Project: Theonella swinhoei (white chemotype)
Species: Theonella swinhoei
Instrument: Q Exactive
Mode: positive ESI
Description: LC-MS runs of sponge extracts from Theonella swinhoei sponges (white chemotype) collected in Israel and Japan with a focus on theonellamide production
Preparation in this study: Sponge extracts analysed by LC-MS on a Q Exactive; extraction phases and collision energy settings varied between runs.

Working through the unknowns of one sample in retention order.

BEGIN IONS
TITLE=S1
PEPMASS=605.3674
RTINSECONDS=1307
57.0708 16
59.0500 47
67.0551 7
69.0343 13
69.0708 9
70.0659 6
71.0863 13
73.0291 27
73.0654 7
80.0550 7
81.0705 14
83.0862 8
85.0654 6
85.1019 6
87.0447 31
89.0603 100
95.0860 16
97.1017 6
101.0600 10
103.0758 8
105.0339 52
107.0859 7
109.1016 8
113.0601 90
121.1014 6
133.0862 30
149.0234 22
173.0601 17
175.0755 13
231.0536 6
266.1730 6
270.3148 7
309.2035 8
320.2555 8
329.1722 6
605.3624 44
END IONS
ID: Low-mass fragments fit 133.0862 C6H13O3+, 121.1014 C9H13+, 113.0601 C6H9O2+, 109.1016 C8H13+, 107.0859 C8H11+, 103.0758 C5H11O2+, 101.0600 C5H9O2+, 97.1017 C7H13+, 95.0860 C7H11+, 89.0603 C4H9O2+, 87.0447 C4H7O2+, 85.1019 C6H13+, 85.0654 C5H9O+, 83.0862 C6H11+, 81.0705 C6H9+, 73.0654 C4H9O+, 73.0291 C3H5O2+, 71.0863 C5H11+, 70.0659 C4H8N+, 69.0708 C5H9+, 69.0343 C4H5O+, 67.0551 C5H7+, 59.0500 C3H7O+. Commonly read as 133.0862 (polyethylene glycol unit), 89.0603 (polyethylene glycol unit), though other structures fit.

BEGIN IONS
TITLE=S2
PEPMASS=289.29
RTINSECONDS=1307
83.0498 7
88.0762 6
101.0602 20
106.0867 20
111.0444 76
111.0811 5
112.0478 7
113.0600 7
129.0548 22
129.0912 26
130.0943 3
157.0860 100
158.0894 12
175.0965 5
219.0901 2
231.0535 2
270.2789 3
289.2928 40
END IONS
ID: Low-mass fragments fit 88.0762 C4H10NO+, 83.0498 C5H7O+.

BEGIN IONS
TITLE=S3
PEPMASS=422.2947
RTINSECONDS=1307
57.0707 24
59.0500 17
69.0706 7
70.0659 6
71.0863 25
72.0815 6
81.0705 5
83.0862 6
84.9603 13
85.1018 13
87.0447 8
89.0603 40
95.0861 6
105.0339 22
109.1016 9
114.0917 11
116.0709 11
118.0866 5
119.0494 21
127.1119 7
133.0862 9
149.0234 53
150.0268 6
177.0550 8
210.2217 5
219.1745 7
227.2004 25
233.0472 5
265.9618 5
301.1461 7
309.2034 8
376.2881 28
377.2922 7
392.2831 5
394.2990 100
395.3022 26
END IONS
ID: Low-mass fragments fit 133.0862 C6H13O3+, 127.1119 C8H15O+, 118.0866 C5H12NO2+, 116.0709 C5H10NO2+, 114.0917 C6H12NO+, 109.1016 C8H13+, 95.0861 C7H11+, 89.0603 C4H9O2+, 87.0447 C4H7O2+, 85.1018 C6H13+, 83.0862 C6H11+, 81.0705 C6H9+, 72.0815 C4H10N+, 71.0863 C5H11+, 70.0659 C4H8N+, 69.0706 C5H9+, 59.0500 C3H7O+. Commonly read as 89.0603 (polyethylene glycol unit), though other structures fit.

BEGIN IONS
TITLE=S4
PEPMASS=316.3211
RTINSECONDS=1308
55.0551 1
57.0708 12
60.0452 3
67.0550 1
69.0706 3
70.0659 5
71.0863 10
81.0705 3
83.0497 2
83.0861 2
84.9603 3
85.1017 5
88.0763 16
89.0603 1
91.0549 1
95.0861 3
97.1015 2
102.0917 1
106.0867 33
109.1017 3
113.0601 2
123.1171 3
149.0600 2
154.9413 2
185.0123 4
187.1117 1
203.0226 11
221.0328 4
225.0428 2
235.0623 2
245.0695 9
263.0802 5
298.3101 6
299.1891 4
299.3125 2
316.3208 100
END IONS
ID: Low-mass fragments fit 113.0601 C6H9O2+, 109.1017 C8H13+, 106.0867 C4H12NO2+, 95.0861 C7H11+, 88.0763 C4H10NO+, 85.1017 C6H13+, 83.0861 C6H11+, 81.0705 C6H9+, 71.0863 C5H11+, 70.0659 C4H8N+, 69.0706 C5H9+, 60.0452 C2H6NO+. Commonly read as 70.0659 (proline immonium), though other structures fit.

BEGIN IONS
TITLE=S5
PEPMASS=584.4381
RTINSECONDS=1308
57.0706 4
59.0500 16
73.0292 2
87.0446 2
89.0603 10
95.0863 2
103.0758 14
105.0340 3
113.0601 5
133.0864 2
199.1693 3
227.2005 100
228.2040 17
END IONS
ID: Low-mass fragments fit 113.0601 C6H9O2+, 103.0758 C5H11O2+, 89.0603 C4H9O2+, 59.0500 C3H7O+.

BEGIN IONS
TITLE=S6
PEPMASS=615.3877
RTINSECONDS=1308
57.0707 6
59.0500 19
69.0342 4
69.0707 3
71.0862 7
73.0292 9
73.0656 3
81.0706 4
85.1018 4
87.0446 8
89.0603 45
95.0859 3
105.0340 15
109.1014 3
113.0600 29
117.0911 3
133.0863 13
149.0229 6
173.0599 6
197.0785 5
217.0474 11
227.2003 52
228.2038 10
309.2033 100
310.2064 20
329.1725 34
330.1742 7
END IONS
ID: Low-mass fragments fit 133.0863 C6H13O3+, 113.0600 C6H9O2+, 89.0603 C4H9O2+, 87.0446 C4H7O2+, 73.0292 C3H5O2+, 71.0862 C5H11+, 57.0707 C4H9+. Commonly read as 89.0603 (polyethylene glycol unit), though other structures fit.

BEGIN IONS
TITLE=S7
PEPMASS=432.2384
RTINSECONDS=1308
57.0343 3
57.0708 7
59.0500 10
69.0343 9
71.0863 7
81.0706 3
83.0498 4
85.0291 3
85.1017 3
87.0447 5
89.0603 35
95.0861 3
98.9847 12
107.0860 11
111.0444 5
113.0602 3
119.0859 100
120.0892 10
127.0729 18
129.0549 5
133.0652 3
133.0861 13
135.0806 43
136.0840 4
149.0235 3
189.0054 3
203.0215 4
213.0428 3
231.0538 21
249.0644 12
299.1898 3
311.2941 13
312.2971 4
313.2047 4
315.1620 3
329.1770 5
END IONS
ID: Low-mass fragments fit 133.0861 C6H13O3+, 119.0859 C9H11+, 107.0860 C8H11+, 89.0603 C4H9O2+, 87.0447 C4H7O2+, 71.0863 C5H11+, 69.0343 C4H5O+, 59.0500 C3H7O+. Commonly read as 89.0603 (polyethylene glycol unit), though other structures fit.

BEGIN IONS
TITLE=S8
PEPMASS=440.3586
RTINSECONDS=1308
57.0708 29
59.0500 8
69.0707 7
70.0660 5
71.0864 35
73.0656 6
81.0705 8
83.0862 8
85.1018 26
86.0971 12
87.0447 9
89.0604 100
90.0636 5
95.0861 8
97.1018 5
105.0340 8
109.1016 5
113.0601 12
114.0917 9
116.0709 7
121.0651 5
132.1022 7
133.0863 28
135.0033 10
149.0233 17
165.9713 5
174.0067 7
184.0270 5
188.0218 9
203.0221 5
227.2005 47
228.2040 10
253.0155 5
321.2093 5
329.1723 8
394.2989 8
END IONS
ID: Low-mass fragments fit 133.0863 C6H13O3+, 132.1022 C6H14NO2+, 116.0709 C5H10NO2+, 114.0917 C6H12NO+, 113.0601 C6H9O2+, 109.1016 C8H13+, 95.0861 C7H11+, 89.0604 C4H9O2+, 87.0447 C4H7O2+, 86.0971 C5H12N+, 85.1018 C6H13+, 83.0862 C6H11+, 81.0705 C6H9+, 73.0656 C4H9O+, 71.0864 C5H11+, 69.0707 C5H9+, 59.0500 C3H7O+. Commonly read as 133.0863 (polyethylene glycol unit), 89.0604 (polyethylene glycol unit), though other structures fit.
